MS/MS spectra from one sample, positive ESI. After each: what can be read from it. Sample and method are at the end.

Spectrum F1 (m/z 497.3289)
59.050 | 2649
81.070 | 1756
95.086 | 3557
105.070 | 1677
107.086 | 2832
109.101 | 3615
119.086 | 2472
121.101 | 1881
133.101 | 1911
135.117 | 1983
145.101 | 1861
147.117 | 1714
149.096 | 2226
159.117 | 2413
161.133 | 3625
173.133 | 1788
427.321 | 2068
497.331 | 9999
By mass alone: 173.133 C13H17+, 161.133 C12H17+, 159.117 C12H15+, 147.117 C11H15+, 145.101 C11H13+, 135.117 C10H15+, 133.101 C10H13+, 119.086 C9H11+, 109.101 C8H13+, 107.086 C8H11+, 105.070 C8H9+, 95.086 C7H11+, 81.070 C6H9+, 59.050 C3H7O+. Formula candidates: C28H49O5S+ 0.37. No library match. RT = 4.1 min

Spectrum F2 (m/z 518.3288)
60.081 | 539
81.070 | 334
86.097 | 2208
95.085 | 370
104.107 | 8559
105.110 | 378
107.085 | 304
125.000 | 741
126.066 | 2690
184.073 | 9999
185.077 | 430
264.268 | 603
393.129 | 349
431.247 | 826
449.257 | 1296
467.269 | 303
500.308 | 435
By mass alone: 104.107 C5H14NO+, 86.097 C5H12N+, 60.081 C3H10N+. Often a marker: 104.107 (choline); isomers are possible. No confident formula. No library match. RT = 4.9 min

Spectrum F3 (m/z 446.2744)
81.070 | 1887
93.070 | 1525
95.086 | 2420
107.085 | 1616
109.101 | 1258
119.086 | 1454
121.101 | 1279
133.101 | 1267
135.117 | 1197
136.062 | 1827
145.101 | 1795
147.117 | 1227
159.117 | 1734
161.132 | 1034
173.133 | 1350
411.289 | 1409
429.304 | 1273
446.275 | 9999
By mass alone: 173.133 C13H17+, 161.132 C12H17+, 159.117 C12H15+, 147.117 C11H15+, 145.101 C11H13+, 135.117 C10H15+, 133.101 C10H13+, 119.086 C9H11+, 109.101 C8H13+, 107.085 C8H11+, 95.086 C7H11+, 93.070 C7H9+, 81.070 C6H9+. No confident formula. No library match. RT = 3.5 min

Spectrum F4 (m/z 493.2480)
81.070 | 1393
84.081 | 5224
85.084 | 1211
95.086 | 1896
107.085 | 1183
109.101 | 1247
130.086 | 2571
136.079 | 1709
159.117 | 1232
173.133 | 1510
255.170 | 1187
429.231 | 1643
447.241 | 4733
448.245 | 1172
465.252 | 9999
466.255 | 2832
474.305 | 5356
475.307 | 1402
Neutral losses: CO to 465.252, CH2O2 to 447.241, CH2O2 + H2O to 429.231. By mass alone: 173.133 C13H17+, 159.117 C12H15+, 109.101 C8H13+, 107.085 C8H11+, 95.086 C7H11+, 84.081 C5H10N+, 81.070 C6H9+. Often a marker: 84.081 (lysine or pipecolate immonium); isomers are possible. No confident formula. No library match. RT = 4.0 min

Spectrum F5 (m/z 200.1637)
56.965 | 690
70.065 | 1250 C4H8N+
74.097 | 1846 C4H12N+
84.081 | 747 C5H10N+
95.086 | 1739 C7H11+
98.060 | 781 C5H8NO+
114.128 | 666 C7H16N+ (C4H6O2 lost)
125.003 | 1633
128.107 | 746 C7H14NO+ (C4H8O lost)
128.951 | 2622
135.945 | 794
146.961 | 1832
148.028 | 680
158.961 | 1037
172.170 | 783 C10H22NO+ (CO lost)
182.154 | 4631 C11H20NO+ (H2O lost)
183.157 | 702
200.164 | 9999 precursor
Ion C11H22NO2+, likely [M+H]+ of C11H21NO2; structure open. RT = 3.1 min

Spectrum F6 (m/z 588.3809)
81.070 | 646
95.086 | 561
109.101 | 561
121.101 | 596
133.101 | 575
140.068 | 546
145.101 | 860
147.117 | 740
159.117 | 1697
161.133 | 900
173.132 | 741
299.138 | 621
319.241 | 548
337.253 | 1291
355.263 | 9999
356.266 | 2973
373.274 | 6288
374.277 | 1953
By mass alone: 173.132 C13H17+, 161.133 C12H17+, 159.117 C12H15+, 147.117 C11H15+, 145.101 C11H13+, 133.101 C10H13+, 109.101 C8H13+, 95.086 C7H11+, 81.070 C6H9+. No confident formula. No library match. RT = 3.4 min

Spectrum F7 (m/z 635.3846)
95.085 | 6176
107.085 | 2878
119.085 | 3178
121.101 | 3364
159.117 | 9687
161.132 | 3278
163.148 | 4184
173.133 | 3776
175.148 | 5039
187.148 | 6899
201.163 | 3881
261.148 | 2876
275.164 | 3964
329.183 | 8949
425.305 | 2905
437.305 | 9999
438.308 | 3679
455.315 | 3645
By mass alone: 173.133 C13H17+, 163.148 C12H19+, 161.132 C12H17+, 159.117 C12H15+, 119.085 C9H11+, 107.085 C8H11+, 95.085 C7H11+. No confident formula. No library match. RT = 3.5 min

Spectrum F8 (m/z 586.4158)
57.034 | 4934 C3H5O+
57.070 | 851 C4H9+
61.029 | 1319 C2H5O2+
69.070 | 1098 C5H9+
75.044 | 9999 C3H7O2+
83.086 | 1039 C6H11+
85.029 | 3493 C4H5O2+
91.039 | 3767 C3H7O3+
93.055 | 5385 C3H9O3+
95.086 | 882 C7H11+
97.029 | 2023 C5H5O2+
97.101 | 1589 C7H13+
104.107 | 894
127.039 | 2036 C6H7O3+
129.055 | 965 C6H9O3+
145.049 | 2778 C6H9O4+
163.060 | 3252 C6H11O5+
315.288 | 3081 C19H39O3+
Ion formula probably C28H60NO11+. RT = 5.1 min

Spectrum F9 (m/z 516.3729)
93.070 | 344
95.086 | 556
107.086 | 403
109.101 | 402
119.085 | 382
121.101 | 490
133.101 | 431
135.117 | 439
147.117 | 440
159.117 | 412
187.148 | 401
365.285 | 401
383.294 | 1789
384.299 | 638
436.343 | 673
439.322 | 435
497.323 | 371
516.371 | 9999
By mass alone: 159.117 C12H15+, 147.117 C11H15+, 135.117 C10H15+, 133.101 C10H13+, 119.085 C9H11+, 109.101 C8H13+, 107.086 C8H11+, 95.086 C7H11+, 93.070 C7H9+. No confident formula. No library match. RT = 4.2 min

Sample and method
Organism or sample type: Mus musculus
Instrument: Q Exactive
Study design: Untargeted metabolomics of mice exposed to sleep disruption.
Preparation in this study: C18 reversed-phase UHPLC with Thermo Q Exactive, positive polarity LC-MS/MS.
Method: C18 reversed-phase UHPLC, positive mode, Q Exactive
Treatment: sleep disruption (group not specified)
Strain: C57BL/6N
Study: ONR MouseStudy
Tags: Sleep disruption
